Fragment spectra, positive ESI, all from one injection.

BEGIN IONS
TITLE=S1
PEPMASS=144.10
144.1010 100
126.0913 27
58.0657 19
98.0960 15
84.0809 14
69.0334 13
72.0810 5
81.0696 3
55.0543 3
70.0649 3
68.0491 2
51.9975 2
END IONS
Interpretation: Fragments with one fitting formula: 126.0913 C7H12NO+, 98.0960 C6H12N+, 81.0696 C6H9+, 72.0810 C4H10N+, 70.0649 C4H8N+, 69.0334 C4H5O+, 68.0491 C4H6N+, 55.0543 C4H7+. It comes off at 339 s.

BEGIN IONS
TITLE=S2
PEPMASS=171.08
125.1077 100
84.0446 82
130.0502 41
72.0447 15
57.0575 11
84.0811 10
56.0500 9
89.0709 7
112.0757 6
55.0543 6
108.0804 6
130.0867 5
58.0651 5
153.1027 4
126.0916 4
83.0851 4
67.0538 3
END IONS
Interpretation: Fragments with one fitting formula: 108.0804 C7H10N+, 55.0543 C4H7+. It comes off at 339 s.

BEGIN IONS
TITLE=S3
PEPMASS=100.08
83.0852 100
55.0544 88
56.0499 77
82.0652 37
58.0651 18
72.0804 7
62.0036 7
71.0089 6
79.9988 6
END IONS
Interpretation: No annotation. It comes off at 342 s.

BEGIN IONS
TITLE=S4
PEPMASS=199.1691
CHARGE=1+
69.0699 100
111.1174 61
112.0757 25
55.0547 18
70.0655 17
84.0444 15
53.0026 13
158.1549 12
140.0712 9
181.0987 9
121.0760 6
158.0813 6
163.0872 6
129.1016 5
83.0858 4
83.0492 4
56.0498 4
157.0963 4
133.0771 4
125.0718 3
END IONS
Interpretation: Fragments with one fitting formula: 69.0699 C5H9+, 55.0547 C4H7+. It comes off at 351 s.

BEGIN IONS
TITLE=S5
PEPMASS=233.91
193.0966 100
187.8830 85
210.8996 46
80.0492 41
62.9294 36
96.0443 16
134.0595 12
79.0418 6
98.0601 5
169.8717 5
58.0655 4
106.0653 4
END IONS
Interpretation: Reads as inorganic or metal-containing ion. This scan alone may not settle the call. It comes off at 346 s.

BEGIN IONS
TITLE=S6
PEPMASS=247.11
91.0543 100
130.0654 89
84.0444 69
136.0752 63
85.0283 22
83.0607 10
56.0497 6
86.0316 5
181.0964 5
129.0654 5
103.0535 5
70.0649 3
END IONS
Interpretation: Fragments with one fitting formula: 130.0654 C9H8N+, 91.0543 C7H7+, 85.0283 C4H5O2+, 84.0444 C4H6NO+, 83.0607 C4H7N2+, 56.0497 C3H6N+. Often a marker: 130.0654 (indole methylene), 91.0543 (benzyl or tropylium), 84.0444 (glutamate or glutamine fragment); isomers are possible. It comes off at 339 s.

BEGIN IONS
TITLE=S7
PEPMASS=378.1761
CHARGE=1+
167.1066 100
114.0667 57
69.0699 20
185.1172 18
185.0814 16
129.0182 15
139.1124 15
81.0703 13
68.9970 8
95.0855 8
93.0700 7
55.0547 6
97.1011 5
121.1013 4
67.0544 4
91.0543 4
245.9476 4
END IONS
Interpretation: Fragments with one fitting formula: 167.1066 C10H15O2+, 129.0182 C5H5O4+, 95.0855 C7H11+, 93.0700 C7H9+, 81.0703 C6H9+, 69.0699 C5H9+, 55.0547 C4H7+. It comes off at 353 s.

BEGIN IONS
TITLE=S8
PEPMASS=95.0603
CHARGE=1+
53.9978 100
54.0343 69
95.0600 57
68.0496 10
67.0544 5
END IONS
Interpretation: Fragments with one fitting formula: 68.0496 C4H6N+, 54.0343 C3H4N+. It comes off at 345 s.

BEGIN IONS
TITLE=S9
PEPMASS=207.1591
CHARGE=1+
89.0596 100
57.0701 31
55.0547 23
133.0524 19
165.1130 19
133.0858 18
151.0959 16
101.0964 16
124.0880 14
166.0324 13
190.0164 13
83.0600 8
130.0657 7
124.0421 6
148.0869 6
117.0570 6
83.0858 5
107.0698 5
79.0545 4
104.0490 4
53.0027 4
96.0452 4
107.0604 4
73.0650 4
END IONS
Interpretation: Fragments with one fitting formula: 148.0869 C8H10N3+, 133.0858 C6H13O3+, 107.0698 C4H11O3+, 101.0964 C6H13O+, 89.0596 C4H9O2+, 83.0600 C4H7N2+, 57.0701 C4H9+. Often a marker: 133.0858 (polyethylene glycol unit), 89.0596 (polyethylene glycol unit); isomers are possible. It comes off at 353 s.

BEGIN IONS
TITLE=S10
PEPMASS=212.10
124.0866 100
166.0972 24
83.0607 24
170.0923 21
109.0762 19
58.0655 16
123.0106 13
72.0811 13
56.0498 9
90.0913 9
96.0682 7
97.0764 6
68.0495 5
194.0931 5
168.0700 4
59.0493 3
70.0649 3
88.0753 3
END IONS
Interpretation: Fragments with one fitting formula: 170.0923 C7H12N3O2+, 97.0764 C5H9N2+, 90.0913 C4H12NO+, 83.0607 C4H7N2+, 72.0811 C4H10N+, 68.0495 C4H6N+, 58.0655 C3H8N+, 56.0498 C3H6N+. It comes off at 351 s.

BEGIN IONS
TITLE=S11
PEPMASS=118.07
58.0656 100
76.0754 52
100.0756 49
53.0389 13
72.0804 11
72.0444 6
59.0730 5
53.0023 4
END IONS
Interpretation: Fragments with one fitting formula: 72.0804 C4H10N+. It comes off at 343 s.

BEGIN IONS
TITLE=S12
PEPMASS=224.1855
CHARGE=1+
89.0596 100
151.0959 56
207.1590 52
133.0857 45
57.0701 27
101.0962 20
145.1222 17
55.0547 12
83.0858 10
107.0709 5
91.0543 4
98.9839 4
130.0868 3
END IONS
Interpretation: No annotation. It comes off at 352 s.

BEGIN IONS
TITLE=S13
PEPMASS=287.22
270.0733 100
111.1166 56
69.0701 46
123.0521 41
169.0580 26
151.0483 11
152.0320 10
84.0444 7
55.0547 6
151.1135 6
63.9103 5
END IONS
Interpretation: Fragments with one fitting formula: 111.1166 C8H15+, 84.0444 C4H6NO+, 69.0701 C5H9+, 55.0547 C4H7+. It comes off at 348 s.

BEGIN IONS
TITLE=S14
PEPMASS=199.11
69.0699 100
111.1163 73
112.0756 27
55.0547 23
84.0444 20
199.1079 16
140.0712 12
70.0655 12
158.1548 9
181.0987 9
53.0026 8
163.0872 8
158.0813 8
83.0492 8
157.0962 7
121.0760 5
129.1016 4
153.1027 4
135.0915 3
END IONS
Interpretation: Fragments with one fitting formula: 83.0492 C5H7O+, 70.0655 C4H8N+, 69.0699 C5H9+, 55.0547 C4H7+. It comes off at 342 s.

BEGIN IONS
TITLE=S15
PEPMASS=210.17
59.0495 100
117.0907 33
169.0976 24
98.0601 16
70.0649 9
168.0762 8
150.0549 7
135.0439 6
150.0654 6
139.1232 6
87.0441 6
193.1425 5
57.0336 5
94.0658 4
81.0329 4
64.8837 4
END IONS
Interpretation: Fragments with one fitting formula: 139.1232 C8H15N2+. It comes off at 350 s.

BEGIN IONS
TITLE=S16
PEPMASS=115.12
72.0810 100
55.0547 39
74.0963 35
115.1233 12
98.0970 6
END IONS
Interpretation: No confident match or formula. It comes off at 351 s.

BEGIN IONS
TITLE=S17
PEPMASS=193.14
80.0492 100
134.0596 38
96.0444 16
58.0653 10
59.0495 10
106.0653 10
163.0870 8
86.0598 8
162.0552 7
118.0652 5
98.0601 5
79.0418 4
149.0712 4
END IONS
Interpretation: No confident match or formula. It comes off at 340 s.

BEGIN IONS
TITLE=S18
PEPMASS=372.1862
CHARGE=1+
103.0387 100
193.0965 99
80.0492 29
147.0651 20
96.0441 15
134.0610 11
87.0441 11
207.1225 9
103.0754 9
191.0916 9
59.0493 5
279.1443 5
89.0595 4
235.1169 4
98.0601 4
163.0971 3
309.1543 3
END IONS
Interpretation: Fragments with one fitting formula: 147.0651 C6H11O4+, 103.0754 C5H11O2+, 103.0387 C4H7O3+, 96.0441 C5H6NO+, 87.0441 C4H7O2+, 80.0492 C5H6N+. It comes off at 341 s.

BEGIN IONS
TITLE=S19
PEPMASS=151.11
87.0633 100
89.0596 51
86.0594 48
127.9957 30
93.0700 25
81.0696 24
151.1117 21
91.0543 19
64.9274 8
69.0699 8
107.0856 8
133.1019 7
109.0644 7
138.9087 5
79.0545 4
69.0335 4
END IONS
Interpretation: Fragments with one fitting formula: 109.0644 C7H9O+, 107.0856 C8H11+, 93.0700 C7H9+, 91.0543 C7H7+, 81.0696 C6H9+, 69.0699 C5H9+. Often a marker: 91.0543 (benzyl or tropylium); isomers are possible. It comes off at 350 s.

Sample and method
Species: Homo sapiens
MS platform: Q Exactive
Study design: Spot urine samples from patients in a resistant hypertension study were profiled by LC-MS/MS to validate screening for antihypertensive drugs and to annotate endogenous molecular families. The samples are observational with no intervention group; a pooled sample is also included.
Smoking: Smoker
Method: pHILIC, Q Exactive, positive mode MS/MS
Extract: chloroform/methanol/water (1:3:1)
Clinical group: resistant hypertension patients
Material: urine
Study: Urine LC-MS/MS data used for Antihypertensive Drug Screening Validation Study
